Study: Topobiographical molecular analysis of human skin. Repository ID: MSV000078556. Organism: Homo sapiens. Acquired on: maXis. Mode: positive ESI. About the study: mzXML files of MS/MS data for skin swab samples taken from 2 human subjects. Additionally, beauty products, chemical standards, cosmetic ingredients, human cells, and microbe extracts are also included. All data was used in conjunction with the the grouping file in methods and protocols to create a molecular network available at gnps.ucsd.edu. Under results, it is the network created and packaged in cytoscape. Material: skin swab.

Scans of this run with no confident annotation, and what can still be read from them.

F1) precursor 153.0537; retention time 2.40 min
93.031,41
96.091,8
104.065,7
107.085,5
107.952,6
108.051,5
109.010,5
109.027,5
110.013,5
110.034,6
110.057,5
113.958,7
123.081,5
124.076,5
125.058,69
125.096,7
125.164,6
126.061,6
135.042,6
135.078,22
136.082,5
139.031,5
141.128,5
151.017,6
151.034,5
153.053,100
Tentative composition C8H9O3+. Estimated probability 0.87.
Possible structures for C8H8O3 [M+H]+ (probability): Vanillin, COc1cc(C=O)ccc1O, p=0.07 | 3-(2-methylidene-5-oxofuran-3-yl)propanal, C=C1OC(=O)C=C1CCC=O, p=0.03 | 4-Methoxytoluchinon, COC1=CC=C(C)C(=O)C1=O, p=0.03 | none of these, p=0.87
Peak assignments: m/z 153.053 C8H9O3+ precursor | m/z 135.042 C8H7O2+ (H2O lost) | m/z 125.058 C7H9O2+ (CO lost) | m/z 109.027 C6H5O2+ (C2H4O lost) | m/z 93.031 C6H5O+ (C2H4O2 lost)

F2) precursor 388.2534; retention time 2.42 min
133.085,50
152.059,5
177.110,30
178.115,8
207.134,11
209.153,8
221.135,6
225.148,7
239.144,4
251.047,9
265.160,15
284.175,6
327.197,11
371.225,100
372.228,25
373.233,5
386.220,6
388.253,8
[M+NH4]+ of C16H34O9, probably Octaethylene glycol, OCCOCCOCCOCCOCCOCCOCCOCCO. Class: Organooxygen compounds. Estimated probability 0.82.
Possible structures for C16H34O9 [M+NH4]+ (probability): Octaethylene glycol, OCCOCCOCCOCCOCCOCCOCCOCCO, p=0.82 | none of these, p=0.18
Peak assignments: m/z 388.253 C16H38NO9+ precursor | m/z 371.225 C16H35O9+ (NH3 lost) | m/z 327.197 C14H31O8+ (C2H7NO lost) | m/z 225.148 C13H21O3+ | m/z 209.153 C13H21O2+ | m/z 207.134 C13H19O2+ | m/z 177.110 C8H17O4+ | m/z 133.085 C6H13O3+

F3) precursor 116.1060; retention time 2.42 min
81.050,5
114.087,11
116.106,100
Tentative composition C6H14NO+. A better scan would help confirm this.

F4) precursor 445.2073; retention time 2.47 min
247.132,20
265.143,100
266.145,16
Likely dihydrophaseic acid 4-O-glucoside, CC(C=CC1(O)C2(C)COC1(C)CC(OC1OC(CO)C(O)C(O)C1O)C2)=CC(=O)O or a close isomer (C21H32O10, [M+H]+). Class: Prenol lipids. Estimated probability 0.71.
Possible structures for C21H32O10 [M+H]+ (probability): dihydrophaseic acid 4-O-glucoside, CC(C=CC1(O)C2(C)COC1(C)CC(OC1OC(CO)C(O)C(O)C1O)C2)=CC(=O)O, p=0.71 | CC1C2(OC3OC(CO)C(O)C(O)C3O)CC34CC(=O)OC3(CC(O)C4C)C1(C)CO2, p=0.09 | none of these, p=0.20
Peak assignments: m/z 265.143 C15H21O4+ | m/z 247.132 C15H19O3+

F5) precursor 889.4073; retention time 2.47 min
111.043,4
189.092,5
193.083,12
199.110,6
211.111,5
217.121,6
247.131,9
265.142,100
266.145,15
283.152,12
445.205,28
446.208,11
Tentative composition C42H65O20+. Estimated probability 0.68.
Peak assignments: m/z 445.205 C21H33O10+ | m/z 283.152 C15H23O5+ | m/z 265.142 C15H21O4+ | m/z 247.131 C15H19O3+ | m/z 217.121 C14H17O2+ | m/z 211.111 C15H15O+ | m/z 199.110 C14H15O+ | m/z 193.083 C11H13O3+ | m/z 189.092 C12H13O2+ | m/z 111.043 C6H7O2+

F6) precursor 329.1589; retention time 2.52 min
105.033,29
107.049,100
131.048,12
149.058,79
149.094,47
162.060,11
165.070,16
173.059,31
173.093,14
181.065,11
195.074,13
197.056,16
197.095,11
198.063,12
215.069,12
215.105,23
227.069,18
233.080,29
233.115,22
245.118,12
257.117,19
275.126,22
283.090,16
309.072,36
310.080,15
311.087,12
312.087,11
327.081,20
C16H25O7+; most likely C16H24O7 as [M+H]+. No structure assigned. A better scan would help confirm this. Estimated probability 0.73.
Possible structures for C16H24O7 [M+H]+ (probability): CC(O)CCc1ccc(OC2OC(CO)C(O)C(O)C2O)cc1, p=0.11 | none of these, p=0.89
Peak assignments: m/z 275.126 C16H19O4+ (3 H2O lost) | m/z 257.117 C16H17O3+ (H8O4 lost) | m/z 245.118 C15H17O3+ (CH8O4 lost) | m/z 233.115 C14H17O3+ (C2H8O4 lost) | m/z 233.080 C13H13O4+ (C3H12O3 lost) | m/z 227.069 C14H11O3+ | m/z 215.105 C14H15O2+ | m/z 215.069 C13H11O3+ | m/z 197.095 C14H13O+ | m/z 197.056 C13H9O2+ | m/z 181.065 C13H9O+ | m/z 173.059 C11H9O2+ | m/z 165.070 C13H9+ | m/z 149.094 C10H13O+ | m/z 149.058 C9H9O2+ | m/z 131.048 C9H7O+ | m/z 107.049 C7H7O+ | m/z 105.033 C7H5O+

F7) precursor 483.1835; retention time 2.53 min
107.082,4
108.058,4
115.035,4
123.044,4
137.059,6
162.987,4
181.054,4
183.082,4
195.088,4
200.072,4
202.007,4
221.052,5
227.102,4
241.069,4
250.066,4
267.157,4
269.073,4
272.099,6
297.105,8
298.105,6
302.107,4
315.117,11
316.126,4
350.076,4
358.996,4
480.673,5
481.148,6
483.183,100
Likely CC(CCc1ccc(O)cc1)OC1OC(COC2OCC(O)(CO)C2O)C(O)C(O)C1O or a close isomer (C21H32O11, [M+Na]+). Class: Fatty Acyls. Another ion of the same compound would help confirm this. Estimated probability 0.78.
Peak assignments: m/z 483.183 C21H32NaO11+ precursor | m/z 227.102 C13H16NaO2+ | m/z 162.987 C4H3O7+ | m/z 137.059 C8H9O2+ | m/z 123.044 C7H7O2+ | m/z 115.035 C3H8NaO3+

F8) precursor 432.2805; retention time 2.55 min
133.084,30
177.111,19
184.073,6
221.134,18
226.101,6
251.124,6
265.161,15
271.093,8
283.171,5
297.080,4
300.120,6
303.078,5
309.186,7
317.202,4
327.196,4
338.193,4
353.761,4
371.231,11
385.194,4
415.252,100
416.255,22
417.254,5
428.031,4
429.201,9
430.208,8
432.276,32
[M+NH4]+ of C18H38O10, probably Nonaethylene glycol, OCCOCCOCCOCCOCCOCCOCCOCCOCCO. Class: Organooxygen compounds. A better scan would help confirm this. Estimated probability 0.77.
Possible structures for C18H38O10 [M+NH4]+ (probability): Nonaethylene glycol, OCCOCCOCCOCCOCCOCCOCCOCCOCCO, p=0.77 | none of these, p=0.23
Peak assignments: m/z 432.276 C18H42NO10+ precursor | m/z 415.252 C18H39O10+ (NH3 lost) | m/z 327.196 C14H31O8+ | m/z 283.171 C12H27O7+ | m/z 184.073 C12H10NO+ | m/z 177.111 C8H17O4+ | m/z 133.084 C6H13O3+

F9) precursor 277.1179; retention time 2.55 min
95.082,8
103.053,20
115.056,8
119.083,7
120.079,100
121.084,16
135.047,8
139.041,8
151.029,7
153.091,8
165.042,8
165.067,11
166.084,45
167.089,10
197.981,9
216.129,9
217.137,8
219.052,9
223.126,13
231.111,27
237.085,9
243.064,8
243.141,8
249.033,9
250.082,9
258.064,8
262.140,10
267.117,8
Tentative composition C14H17N2O4+. Class: Carboxylic acids and derivatives. Estimated probability 0.69.
Possible structures for C14H18N2O5 [M+H-H2O]+ (probability): Glutamylphenylalanine, NC(CCC(=O)NC(Cc1ccccc1)C(=O)O)C(=O)O, p=0.10 | none of these, p=0.90
Peak assignments: m/z 237.085 C11H13N2O4+ (C3H4 lost) | m/z 231.111 C13H15N2O2+ (CH2O2 lost) | m/z 166.084 C9H12NO2+ | m/z 165.067 C13H9+ | m/z 153.091 C9H13O2+ | m/z 120.079 C8H10N+ | m/z 119.083 C4H11N2O2+ | m/z 103.053 C8H7+

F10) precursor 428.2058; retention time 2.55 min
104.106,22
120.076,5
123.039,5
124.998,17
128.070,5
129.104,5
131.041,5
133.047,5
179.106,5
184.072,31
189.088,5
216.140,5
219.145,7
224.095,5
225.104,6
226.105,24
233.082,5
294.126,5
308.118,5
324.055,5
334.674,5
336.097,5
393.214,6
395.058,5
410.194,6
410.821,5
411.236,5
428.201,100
A weak lead: LPC 9:1;O2, C17H34NO9P, [M+H]+. A better scan would help confirm this. Estimated probability 0.66.
Peak assignments: m/z 428.201 C17H35NO9P+ precursor | m/z 410.194 C17H33NO8P+ (H2O lost) | m/z 294.126 C15H21NO3P+ | m/z 226.105 C11H16NO4+ | m/z 189.088 C12H13O2+ | m/z 184.072 C5H15NO4P+ | m/z 179.106 C11H15O2+ | m/z 128.070 C6H10NO2+ | m/z 124.998 C2H6O4P+ | m/z 104.106 C5H14NO+

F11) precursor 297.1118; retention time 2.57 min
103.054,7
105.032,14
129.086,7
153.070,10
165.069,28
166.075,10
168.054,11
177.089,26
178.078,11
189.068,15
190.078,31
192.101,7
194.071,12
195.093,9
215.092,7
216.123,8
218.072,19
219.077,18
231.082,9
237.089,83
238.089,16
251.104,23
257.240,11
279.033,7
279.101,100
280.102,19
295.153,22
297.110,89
Tentative composition C18H17O4+. Estimated probability 0.60.
Peak assignments: m/z 279.101 C18H15O3+ (H2O lost) | m/z 251.104 C17H15O2+ (CH2O2 lost) | m/z 237.089 C16H13O2+ (C2H4O2 lost) | m/z 219.077 C16H11O+ (C2H6O3 lost) | m/z 189.068 C15H9+ | m/z 177.089 C11H13O2+ | m/z 165.069 C13H9+ | m/z 153.070 C12H9+ | m/z 105.032 C7H5O+ | m/z 103.054 C8H7+

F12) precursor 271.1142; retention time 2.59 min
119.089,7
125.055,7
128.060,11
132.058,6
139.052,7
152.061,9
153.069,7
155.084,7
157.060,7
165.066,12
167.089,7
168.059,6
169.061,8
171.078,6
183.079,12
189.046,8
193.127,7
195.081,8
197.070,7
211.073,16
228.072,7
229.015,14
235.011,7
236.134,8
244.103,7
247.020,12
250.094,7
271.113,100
Composition C11H20NaO6+; not identified further. Another ion of the same compound would help confirm this.

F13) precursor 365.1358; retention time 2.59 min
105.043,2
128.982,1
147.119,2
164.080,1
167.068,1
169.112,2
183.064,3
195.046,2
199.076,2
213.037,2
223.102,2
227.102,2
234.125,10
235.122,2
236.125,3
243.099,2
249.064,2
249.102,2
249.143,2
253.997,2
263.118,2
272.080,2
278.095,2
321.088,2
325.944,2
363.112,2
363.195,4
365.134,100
Tentative composition C20H22NaO5+. Another ion of the same compound would help confirm this.

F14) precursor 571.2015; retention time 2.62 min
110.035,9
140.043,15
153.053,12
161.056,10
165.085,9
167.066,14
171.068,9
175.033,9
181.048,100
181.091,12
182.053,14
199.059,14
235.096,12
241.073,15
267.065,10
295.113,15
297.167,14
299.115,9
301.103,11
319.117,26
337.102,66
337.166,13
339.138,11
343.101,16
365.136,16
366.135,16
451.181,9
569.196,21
C26H35O14+; most likely C26H34O14 as [M+H]+. No structure assigned. Class: Tannins. A better scan would help confirm this. Estimated probability 0.89.
Peak assignments: m/z 451.181 C19H31O12+ | m/z 343.101 C15H19O9+ | m/z 339.138 C17H23O7+ | m/z 337.166 C18H25O6+ | m/z 319.117 C17H19O6+ | m/z 297.167 C16H25O5+ | m/z 267.065 C16H11O4+ | m/z 235.096 C13H15O4+ | m/z 199.059 C9H11O5+ | m/z 181.048 C9H9O4+ | m/z 153.053 C8H9O3+

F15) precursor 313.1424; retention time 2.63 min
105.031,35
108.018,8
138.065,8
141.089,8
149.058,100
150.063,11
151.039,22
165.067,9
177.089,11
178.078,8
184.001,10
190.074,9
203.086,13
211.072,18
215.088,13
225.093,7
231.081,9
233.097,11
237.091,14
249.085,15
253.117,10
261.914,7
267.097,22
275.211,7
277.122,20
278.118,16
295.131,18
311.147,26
Tentative composition C19H21O4+. A better scan would help confirm this. Estimated probability 0.90.
Peak assignments: m/z 295.131 C19H19O3+ (H2O lost) | m/z 277.122 C19H17O2+ (2 H2O lost) | m/z 267.097 C17H15O3+ (C2H6O lost) | m/z 237.091 C16H13O2+ (C3H8O2 lost) | m/z 233.097 C17H13O+ (C2H8O3 lost) | m/z 231.081 C17H11O+ (C2H10O3 lost) | m/z 211.072 C14H11O2+ | m/z 203.086 C16H11+ | m/z 177.089 C11H13O2+ | m/z 165.067 C13H9+ | m/z 151.039 C8H7O3+ | m/z 149.058 C9H9O2+ | m/z 141.089 C8H13O2+ | m/z 105.031 C7H5O+
